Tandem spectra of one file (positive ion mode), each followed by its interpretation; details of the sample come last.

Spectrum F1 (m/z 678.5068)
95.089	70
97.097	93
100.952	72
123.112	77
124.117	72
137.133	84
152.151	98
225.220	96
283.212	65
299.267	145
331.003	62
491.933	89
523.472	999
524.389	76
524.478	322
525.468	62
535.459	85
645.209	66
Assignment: Ion C36H73NO8P+, likely [M+NH4]+ of C36H69O8P; structure open. Eluted at 6.4 min.
Peaks:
  523.472 C33H63O4+
  225.220 C15H29O+
  137.133 C10H17+

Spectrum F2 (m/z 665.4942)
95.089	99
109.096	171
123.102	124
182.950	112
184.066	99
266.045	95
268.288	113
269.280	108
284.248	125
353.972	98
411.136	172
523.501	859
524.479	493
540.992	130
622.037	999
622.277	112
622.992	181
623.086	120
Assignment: Ion formula probably C35H71NO8P+. The selected precursor is its M+1 isotope peak. Eluted at 6.5 min.

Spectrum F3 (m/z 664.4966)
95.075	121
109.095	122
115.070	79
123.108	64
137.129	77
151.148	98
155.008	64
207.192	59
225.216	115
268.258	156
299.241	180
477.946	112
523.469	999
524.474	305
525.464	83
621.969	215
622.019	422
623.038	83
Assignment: Ion formula probably C35H71NO8P+. This scan alone may not settle the call. Much of the strong signal is not assigned to this ion. Eluted at 7.1 min.

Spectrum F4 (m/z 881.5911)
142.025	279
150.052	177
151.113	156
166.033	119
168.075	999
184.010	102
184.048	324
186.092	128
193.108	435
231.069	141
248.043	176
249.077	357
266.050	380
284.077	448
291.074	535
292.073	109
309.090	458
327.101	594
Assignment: Small ions: 151.113 C10H15O+. No confident formula. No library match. Eluted at 7.3 min.

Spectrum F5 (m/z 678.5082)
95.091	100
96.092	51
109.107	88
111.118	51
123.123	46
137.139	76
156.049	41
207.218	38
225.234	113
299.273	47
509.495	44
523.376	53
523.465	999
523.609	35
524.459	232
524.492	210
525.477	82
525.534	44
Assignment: Ion C36H73NO8P+, likely [M+H]+ of C36H72NO8P; structure open. Class: Glycerophospholipids. Eluted at 7.3 min.
Peaks:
  523.376 C27H56O7P+
  509.495 C33H65O3+
  299.273 C22H35+

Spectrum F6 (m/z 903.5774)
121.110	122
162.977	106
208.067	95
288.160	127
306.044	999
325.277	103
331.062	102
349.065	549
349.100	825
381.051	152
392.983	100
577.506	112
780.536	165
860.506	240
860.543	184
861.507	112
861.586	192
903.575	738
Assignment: Ion formula probably C56H80NaO8+. This ion alone may not settle the call. Eluted at 7.4 min.
Peaks:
  903.575 C56H80NaO8+ (precursor)
  577.506 C33H69O7+
  331.062 C20H11O5+

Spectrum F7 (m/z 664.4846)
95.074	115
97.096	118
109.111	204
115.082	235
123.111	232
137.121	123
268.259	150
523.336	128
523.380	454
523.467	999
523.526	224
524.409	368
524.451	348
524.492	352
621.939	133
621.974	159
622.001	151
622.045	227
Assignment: Ion formula probably C35H71NO8P+. This scan alone may not settle the call. Eluted at 7.6 min.
Peaks:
  524.409 C27H59NO6P+
  523.380 C27H56O7P+
  523.336 C26H52O8P+

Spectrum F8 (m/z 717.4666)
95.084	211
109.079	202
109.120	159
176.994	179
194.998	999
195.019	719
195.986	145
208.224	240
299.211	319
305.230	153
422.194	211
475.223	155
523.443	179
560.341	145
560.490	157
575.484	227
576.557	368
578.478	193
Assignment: Ion formula probably C36H71NaO10P+. Eluted at 7.7 min.
Peaks:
  305.230 C16H33O5+

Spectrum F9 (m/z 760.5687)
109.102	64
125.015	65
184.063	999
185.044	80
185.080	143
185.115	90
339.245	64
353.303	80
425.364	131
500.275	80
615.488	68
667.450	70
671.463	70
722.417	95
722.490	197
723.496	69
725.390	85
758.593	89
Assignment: Small ions: 109.102 C8H13+. No confident formula. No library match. Eluted at 7.7 min.

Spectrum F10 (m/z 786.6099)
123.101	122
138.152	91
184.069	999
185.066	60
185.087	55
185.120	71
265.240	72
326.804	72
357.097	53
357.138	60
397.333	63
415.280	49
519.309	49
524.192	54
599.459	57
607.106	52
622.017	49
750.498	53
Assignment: Ion formula probably C43H85N3O7P+. Eluted at 8.0 min.

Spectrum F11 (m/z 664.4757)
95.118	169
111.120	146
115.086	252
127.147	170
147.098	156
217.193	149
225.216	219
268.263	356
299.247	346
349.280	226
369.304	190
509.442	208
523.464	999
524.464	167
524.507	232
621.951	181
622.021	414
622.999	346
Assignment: Small ions: 115.086 C5H11N2O+. No confident formula. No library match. Eluted at 8.2 min.

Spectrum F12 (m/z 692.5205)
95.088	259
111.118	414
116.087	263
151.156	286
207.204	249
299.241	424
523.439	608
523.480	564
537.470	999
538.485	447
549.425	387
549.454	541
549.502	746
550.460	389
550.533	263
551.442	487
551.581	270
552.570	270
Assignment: Ion formula probably C37H75NO8P+. Eluted at 8.2 min.
Peaks:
  552.570 C36H74NO2+
  551.442 C30H64O6P+
  550.460 C30H65NO5P+
  549.502 C32H70O4P+
  549.454 C34H61O5+
  549.425 C30H62O6P+
  538.485 C33H64NO4+
  111.118 C8H15+

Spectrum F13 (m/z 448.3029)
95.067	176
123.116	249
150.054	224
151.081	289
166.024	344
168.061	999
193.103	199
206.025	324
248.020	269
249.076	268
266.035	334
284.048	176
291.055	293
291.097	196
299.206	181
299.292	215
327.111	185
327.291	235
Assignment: Ion formula probably C26H42NO5+. This scan alone may not settle the call. Much of the strong signal is not assigned to this ion. Eluted at 8.3 min.

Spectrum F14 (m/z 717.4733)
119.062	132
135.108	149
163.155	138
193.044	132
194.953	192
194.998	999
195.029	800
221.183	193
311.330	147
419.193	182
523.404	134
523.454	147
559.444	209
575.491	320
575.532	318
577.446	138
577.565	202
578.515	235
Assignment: Small ions: 163.155 C6H19N4O+. No confident formula. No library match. Eluted at 8.4 min.

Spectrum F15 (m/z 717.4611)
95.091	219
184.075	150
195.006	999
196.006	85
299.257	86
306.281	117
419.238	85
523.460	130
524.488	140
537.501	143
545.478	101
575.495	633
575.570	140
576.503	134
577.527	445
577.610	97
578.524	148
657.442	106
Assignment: Mass differences fit C2H4O2 to 657.442. No confident formula. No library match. Eluted at 8.4 min.

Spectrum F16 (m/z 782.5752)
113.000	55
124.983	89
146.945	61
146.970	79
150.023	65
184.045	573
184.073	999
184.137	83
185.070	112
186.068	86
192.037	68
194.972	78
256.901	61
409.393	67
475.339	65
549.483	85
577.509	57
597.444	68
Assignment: A weak lead: PC O-36:5;O, C44H80NO8P, [M+H]+. This ion alone may not settle the call. Eluted at 8.4 min.
Peaks:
  597.444 C31H66O8P+
  475.339 C29H47O5+
  184.073 C5H15NO4P+
  113.000 CH6O4P+

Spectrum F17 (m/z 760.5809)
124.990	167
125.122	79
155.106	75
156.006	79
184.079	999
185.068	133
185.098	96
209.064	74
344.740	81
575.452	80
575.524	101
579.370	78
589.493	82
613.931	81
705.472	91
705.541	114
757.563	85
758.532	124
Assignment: Ion formula probably C42H83NO8P+. Much of the strong signal is not assigned to this ion. Eluted at 8.7 min.

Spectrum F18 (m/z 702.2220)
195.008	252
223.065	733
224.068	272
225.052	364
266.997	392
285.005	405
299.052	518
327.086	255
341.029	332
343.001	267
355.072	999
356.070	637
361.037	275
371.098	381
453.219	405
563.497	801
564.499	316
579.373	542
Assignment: Ion formula probably C30H40NO18+. Eluted at 8.7 min.
Peaks:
  371.098 C16H19O10+
  355.072 C8H19O15+
  341.029 C17H9O8+
  327.086 C18H15O6+
  266.997 C7H7O11+

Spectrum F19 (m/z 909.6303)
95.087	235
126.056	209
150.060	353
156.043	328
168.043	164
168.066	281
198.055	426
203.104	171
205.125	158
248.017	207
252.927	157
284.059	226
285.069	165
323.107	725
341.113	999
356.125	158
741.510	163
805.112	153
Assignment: Small ions: 126.056 C6H8NO2+. No confident formula. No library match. Eluted at 8.7 min.

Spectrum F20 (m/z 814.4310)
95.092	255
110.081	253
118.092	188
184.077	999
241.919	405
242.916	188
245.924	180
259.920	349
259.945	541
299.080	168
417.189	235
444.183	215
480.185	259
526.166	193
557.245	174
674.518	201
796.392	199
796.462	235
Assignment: No confident formula. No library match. Eluted at 8.8 min.

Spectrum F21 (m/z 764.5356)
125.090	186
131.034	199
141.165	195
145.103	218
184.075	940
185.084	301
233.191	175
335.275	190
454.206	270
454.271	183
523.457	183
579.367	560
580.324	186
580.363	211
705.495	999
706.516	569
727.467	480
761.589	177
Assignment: No confident formula. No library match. Eluted at 8.8 min.

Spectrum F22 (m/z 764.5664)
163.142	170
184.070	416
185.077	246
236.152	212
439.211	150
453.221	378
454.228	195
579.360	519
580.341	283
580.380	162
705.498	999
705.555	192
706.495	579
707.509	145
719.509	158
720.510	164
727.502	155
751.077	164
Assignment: Mass differences fit C2H7N to 719.509, C3H9N to 705.498. No confident formula. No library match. Eluted at 8.8 min.

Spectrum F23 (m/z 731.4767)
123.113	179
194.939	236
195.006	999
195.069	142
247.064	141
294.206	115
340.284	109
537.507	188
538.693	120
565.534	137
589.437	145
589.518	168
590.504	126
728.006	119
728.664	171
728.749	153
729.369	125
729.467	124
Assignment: Ion formula probably C37H73NaO10P+. Eluted at 9.0 min.
Peaks:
  589.518 C36H70NaO4+

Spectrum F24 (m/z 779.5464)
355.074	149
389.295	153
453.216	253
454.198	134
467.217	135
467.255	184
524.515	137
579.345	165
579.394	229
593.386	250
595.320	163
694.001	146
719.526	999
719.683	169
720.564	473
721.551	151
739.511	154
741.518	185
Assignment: Mass differences fit C2H4O2 to 719.526. No confident formula. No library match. Eluted at 9.2 min.

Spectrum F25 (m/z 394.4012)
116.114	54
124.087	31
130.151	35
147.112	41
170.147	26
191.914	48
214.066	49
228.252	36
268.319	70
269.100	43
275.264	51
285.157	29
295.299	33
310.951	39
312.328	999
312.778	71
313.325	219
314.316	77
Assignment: Ion C26H52NO+, likely [M+H]+ of C26H51NO; structure open. This scan alone may not settle the call. Eluted at 9.3 min.
Peaks:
  312.328 C20H42NO+ (loss of C6H10)
Chance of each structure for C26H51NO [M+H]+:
  CCCCCCCCCCCCCCCCCCCC(=O)NC1CCCCC1 (in silico) (0.11)
  something else (0.89)

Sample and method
Instrument: maXis
Run type: blank
Method: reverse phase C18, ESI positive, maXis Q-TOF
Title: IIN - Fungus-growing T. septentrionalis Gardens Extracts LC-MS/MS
Tags: Trachymyrmex septentrionalis, Fungus-growing ants
